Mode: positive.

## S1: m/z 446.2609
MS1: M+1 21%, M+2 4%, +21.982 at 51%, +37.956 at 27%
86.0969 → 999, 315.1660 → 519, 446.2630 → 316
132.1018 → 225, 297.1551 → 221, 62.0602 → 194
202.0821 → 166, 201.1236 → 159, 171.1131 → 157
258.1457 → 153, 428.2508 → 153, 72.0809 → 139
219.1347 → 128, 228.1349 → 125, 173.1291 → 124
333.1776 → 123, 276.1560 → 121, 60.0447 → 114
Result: Neutral losses: H2O to 428.2508. Ion formula probably C19H36N5O7+. Confidence 0.69. tR 350 s. Collision energy 30.

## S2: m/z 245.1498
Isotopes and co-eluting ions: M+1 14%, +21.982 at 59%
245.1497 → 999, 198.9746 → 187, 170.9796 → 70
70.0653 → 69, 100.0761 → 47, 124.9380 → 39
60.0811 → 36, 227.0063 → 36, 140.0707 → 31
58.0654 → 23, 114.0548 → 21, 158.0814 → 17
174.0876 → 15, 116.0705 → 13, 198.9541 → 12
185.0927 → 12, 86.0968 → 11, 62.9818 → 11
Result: Ion formula probably C11H21N2O4+. The call may need more than this one scan. tR 368 s. Collision energy 30.

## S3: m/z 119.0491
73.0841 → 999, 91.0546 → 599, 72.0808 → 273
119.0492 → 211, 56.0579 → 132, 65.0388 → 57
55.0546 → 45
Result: Neutral losses: CO to 91.0546. The ion is C8H7O+. Much of the strong signal is not assigned to this ion. The spectrum may be mixed. tR 360 s. Collision energy 30.

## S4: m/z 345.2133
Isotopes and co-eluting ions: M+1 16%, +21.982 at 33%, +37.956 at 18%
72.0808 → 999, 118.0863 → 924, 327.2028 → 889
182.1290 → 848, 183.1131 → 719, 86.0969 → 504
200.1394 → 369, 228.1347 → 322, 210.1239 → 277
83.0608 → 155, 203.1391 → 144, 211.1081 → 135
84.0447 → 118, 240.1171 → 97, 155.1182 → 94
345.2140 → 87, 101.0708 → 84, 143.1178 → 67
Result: Neutral losses: H2O to 327.2028. Tentatively Gln-Val-Val, CC(C)C(NC(=O)C(NC(=O)C(N)CCC(N)=O)C(C)C)C(=O)O or a related isomer (C15H28N4O5, [M+H]+). Confidence 0.51. tR 361 s. Collision energy 30.
Candidates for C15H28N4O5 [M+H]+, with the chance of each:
  Gln-Val-Val, CC(C)C(NC(=O)C(NC(=O)C(N)CCC(N)=O)C(C)C)C(=O)O: 0.39
  other: 0.61

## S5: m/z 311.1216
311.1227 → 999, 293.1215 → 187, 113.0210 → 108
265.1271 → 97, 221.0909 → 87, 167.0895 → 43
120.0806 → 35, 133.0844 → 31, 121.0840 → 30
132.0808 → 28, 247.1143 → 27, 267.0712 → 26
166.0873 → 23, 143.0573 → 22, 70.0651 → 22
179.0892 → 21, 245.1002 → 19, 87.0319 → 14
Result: Ion formula probably C12H20N2NaO6+. tR 369 s. Collision energy 30.

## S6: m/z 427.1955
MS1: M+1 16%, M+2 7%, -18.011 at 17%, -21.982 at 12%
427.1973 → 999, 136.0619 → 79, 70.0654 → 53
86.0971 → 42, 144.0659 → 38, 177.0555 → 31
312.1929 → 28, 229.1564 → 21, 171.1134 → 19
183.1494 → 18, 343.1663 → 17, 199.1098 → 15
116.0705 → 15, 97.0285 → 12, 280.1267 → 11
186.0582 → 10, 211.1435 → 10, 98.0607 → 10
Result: Ion C17H32KN4O6+, likely [M+K]+ of C17H32N4O6; structure open. Another ion of the same compound would help confirm this. Confidence 0.91. tR 338 s. Collision energy 30.

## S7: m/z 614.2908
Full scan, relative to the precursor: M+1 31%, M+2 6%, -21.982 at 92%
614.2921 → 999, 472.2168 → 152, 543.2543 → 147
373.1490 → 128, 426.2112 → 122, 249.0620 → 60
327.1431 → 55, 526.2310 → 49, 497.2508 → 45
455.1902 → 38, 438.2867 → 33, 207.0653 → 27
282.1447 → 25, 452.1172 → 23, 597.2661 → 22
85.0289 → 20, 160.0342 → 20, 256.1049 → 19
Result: Ion C27H41N7NaO8+, likely [M+Na]+ of C27H41N7O8; structure open. Class: Polypeptides. Another ion of the same compound would help confirm this. Confidence 0.85. tR 366 s. Collision energy 30.

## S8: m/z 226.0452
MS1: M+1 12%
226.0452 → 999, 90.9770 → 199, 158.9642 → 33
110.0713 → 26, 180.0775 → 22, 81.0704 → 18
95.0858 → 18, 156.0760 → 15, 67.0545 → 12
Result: Reads as inorganic or metal-containing ion. Confidence 0.80. tR 367 s. Collision energy 30.

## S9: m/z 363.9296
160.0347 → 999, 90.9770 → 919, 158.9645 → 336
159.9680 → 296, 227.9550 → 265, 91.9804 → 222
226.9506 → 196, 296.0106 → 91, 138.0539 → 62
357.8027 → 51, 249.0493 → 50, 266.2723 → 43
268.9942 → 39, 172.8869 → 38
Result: Reads as inorganic or metal-containing ion. Confidence 0.80. The spectrum may be mixed. tR 375 s. Collision energy 30.

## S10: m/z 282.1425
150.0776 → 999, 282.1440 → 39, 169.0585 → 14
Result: The ion is C11H21N3NaO4+. Another ion of the same compound would help confirm this. The spectrum may be mixed. tR 357 s. Collision energy 30.

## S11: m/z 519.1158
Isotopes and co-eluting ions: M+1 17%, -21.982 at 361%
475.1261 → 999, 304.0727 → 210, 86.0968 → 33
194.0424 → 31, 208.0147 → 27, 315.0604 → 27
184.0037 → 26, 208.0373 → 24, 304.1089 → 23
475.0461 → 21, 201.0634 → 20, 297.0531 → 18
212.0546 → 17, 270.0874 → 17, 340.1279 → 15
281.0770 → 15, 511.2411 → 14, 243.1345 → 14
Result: Neutral losses: CO2 to 475.1261. Ion C20H24N4NaO9S+, likely [M+Na]+ of C20H24N4O9S; structure open. Another ion of the same compound would help confirm this. Confidence 0.75. tR 346 s. Collision energy 30.

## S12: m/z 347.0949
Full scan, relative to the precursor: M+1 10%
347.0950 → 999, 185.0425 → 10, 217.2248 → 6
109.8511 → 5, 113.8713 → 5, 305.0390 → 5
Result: Neutral losses: C6H10O5 to 185.0425. Ion formula probably C12H20NaO10+. tR 367 s. Collision energy 30.

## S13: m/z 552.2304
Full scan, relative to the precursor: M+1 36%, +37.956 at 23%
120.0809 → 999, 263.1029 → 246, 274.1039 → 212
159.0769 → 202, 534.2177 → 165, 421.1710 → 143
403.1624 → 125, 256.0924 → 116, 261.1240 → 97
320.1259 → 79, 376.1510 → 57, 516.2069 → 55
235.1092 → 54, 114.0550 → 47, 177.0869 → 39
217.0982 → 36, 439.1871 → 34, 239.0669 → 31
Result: Low-mass fragments fit 159.0769 C6H11N2O3+, 120.0809 C8H10N+. Often a marker: 120.0809 (phenylalanine immonium); isomers are possible. Candidate ion formulas, none certain: C20H40N3NaO11P+ (score 0.11, explains 89%). tR 335 s. Collision energy 30.

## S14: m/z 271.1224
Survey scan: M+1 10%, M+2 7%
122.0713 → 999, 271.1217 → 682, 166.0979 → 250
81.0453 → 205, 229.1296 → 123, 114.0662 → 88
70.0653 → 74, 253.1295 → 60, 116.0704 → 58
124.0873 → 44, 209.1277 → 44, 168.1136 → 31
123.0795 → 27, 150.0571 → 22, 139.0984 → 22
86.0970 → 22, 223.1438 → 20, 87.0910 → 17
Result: Low-mass fragments fit 166.0979 C8H12N3O+, 122.0713 C6H8N3+, 116.0704 C5H10NO2+, 114.0662 C4H8N3O+, 70.0653 C4H8N+. Candidate ion formulas, none certain: C11H19N4O2S+ (score 0.71, explains 68%). The first would be C11H18N4O2S as [M+H]+. tR 349 s. Collision energy 30.

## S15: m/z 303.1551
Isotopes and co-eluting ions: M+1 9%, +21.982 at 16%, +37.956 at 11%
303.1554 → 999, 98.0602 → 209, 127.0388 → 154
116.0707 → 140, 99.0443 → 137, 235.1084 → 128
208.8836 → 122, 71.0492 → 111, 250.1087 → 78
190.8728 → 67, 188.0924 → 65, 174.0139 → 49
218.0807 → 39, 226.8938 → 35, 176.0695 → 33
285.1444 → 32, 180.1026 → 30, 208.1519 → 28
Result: Neutral losses: H2O to 285.1444. Tentatively Mycosporine glutaminol, COC1=C(NC(CO)CCC(N)=O)CC(O)(CO)CC1=O (C13H22N2O6, [M+H]+). Class: Carboxylic acids and derivatives. Confidence 0.58. tR 350 s. Collision energy 30.
Candidates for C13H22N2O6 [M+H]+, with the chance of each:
  Mycosporine glutaminol, COC1=C(NC(CO)CCC(N)=O)CC(O)(CO)CC1=O: 0.58
  Mycosporine-ornithine, COC1=C(NCCCC(N)C(=O)O)CC(O)(CO)CC1=O: 0.07
  other: 0.35

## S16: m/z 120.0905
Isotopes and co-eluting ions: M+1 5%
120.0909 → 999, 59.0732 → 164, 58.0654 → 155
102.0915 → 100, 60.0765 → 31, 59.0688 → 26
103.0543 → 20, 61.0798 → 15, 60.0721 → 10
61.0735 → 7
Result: Low-mass fragments fit 58.0654 C3H8N+. tR 336 s. Collision energy 30.

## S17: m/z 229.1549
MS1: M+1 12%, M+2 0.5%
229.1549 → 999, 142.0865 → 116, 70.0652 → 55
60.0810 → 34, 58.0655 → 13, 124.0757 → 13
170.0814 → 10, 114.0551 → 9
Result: [M]+ of C11H21N2O3, probably Tmap, CC(C(=O)N1CCCC1C(=O)[O-])[N+](C)(C)C. Class: Carboxylic acids and derivatives. Confidence 0.71. tR 365 s. Collision energy 30.
Candidates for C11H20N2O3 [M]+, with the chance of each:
  Tmap, CC(C(=O)N1CCCC1C(=O)[O-])[N+](C)(C)C: 0.71
  other: 0.29

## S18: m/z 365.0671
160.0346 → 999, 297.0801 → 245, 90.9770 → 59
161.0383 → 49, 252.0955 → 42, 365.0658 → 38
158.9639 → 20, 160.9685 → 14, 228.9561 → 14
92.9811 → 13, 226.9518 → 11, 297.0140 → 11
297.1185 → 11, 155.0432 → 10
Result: Candidate ion formulas, none certain: C15H18NaO7S+ (score 0.09, explains 56%). tR 370 s. Collision energy 30.

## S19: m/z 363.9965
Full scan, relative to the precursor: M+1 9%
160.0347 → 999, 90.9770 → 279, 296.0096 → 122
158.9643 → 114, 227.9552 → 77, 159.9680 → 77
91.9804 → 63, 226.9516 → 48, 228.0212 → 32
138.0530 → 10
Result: Reads as inorganic or metal-containing ion. Confidence 0.80. tR 371 s. Collision energy 30.

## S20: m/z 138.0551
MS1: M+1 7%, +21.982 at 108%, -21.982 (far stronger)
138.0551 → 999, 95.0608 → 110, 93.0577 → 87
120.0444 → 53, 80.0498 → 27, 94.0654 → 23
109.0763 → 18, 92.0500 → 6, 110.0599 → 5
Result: Neutral losses: H2O to 120.0444, CO2 to 94.0654. The ion is C7H8NO2+. Confidence 1.00. tR 366 s. Collision energy 30.

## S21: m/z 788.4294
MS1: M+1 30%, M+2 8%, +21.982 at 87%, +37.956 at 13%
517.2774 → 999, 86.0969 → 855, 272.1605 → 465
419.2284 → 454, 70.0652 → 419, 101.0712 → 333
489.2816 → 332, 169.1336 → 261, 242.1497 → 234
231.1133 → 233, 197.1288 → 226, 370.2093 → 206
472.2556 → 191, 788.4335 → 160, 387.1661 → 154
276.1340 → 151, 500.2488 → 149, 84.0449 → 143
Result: Ion C37H58N9O10+, likely [M+H]+ of C37H57N9O10; structure open. Class: Polypeptides. Confidence 0.79. tR 359 s. Collision energy 30.

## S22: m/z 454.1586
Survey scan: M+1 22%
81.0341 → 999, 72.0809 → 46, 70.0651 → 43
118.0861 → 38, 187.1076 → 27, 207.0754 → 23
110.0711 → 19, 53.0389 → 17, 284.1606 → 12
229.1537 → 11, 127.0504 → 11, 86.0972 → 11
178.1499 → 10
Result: Candidate ion formulas, none certain: C16H29N3O10P+ (score 0.71, explains 83%). The first would be C16H28N3O10P as [M+H]+. tR 364 s. Collision energy 30.

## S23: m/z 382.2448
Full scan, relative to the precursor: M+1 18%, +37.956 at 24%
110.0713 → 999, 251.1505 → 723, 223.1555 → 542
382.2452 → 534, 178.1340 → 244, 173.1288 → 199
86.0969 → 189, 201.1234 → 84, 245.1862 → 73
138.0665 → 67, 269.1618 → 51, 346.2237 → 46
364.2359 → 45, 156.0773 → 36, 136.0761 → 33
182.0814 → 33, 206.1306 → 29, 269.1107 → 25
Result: Tentatively CCC(C)C(NC(=O)C(NC(=O)C(N)Cc1cnc[nH]1)C(C)CC)C(=O)O or a related isomer (C18H31N5O4, [M+H]+). Confidence 0.52. tR 338 s. Collision energy 30.
Candidates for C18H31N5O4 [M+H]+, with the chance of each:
  CC(C)CC(NC(=O)C(CC(C)C)NC(=O)C(N)Cc1cnc[nH]1)C(=O)O: 0.16
  CCC(C)C(NC(=O)C(CC(C)C)NC(=O)C(N)Cc1cnc[nH]1)C(=O)O: 0.08
  CCC(C)C(NC(=O)C(NC(=O)C(N)Cc1cnc[nH]1)C(C)CC)C(=O)O: 0.08
  CCC(C)C(NC(=O)C(N)Cc1cnc[nH]1)C(=O)NC(CC(C)C)C(=O)O: 0.06
  other: 0.62

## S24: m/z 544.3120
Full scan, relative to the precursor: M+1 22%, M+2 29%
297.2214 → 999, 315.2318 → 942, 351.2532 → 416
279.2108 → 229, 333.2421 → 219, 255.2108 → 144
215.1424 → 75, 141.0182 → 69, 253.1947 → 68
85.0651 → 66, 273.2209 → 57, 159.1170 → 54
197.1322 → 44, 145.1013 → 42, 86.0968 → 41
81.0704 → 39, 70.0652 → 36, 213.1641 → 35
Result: Low-mass fragments fit 159.1170 C12H15+, 141.0182 C6H5O4+, 85.0651 C5H9O+. Candidate ion formulas, none certain: C27H46NO10+ (score 0.85, explains 93%). tR 341 s. Collision energy 30.

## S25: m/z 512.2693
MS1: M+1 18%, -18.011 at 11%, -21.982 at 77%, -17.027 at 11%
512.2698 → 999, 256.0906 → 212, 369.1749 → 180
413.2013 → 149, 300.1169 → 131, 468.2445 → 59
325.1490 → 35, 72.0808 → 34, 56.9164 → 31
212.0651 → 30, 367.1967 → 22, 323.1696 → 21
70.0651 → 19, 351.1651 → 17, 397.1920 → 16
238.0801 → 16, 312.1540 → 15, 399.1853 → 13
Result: Low-mass fragments fit 72.0808 C4H10N+, 70.0651 C4H8N+. tR 358 s. Collision energy 30.

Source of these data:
Mass spectrometer: Thermo Q Exactive HF hybrid Orbitrap
Study design: Mice of the genetically resistant CBA/J strain were switched for two days to a free L-amino acid diet, a casein diet or vivarium chow, without infection. Small intestinal content metabolomics asks how dietary amino acids change the gut metabolome that supports Salmonella Typhimurium colonization.
Run type: pooled QC
Sample: material: Feces; chromatography: HILIC; XBridge BEH Amide (100 x 2.1mm,2.5um)
Dataset: Short-term alterations in dietary amino acids override host genetic susceptibility and reveal mechanisms of Salmonella Typhimurium small intestine colonization
Accession: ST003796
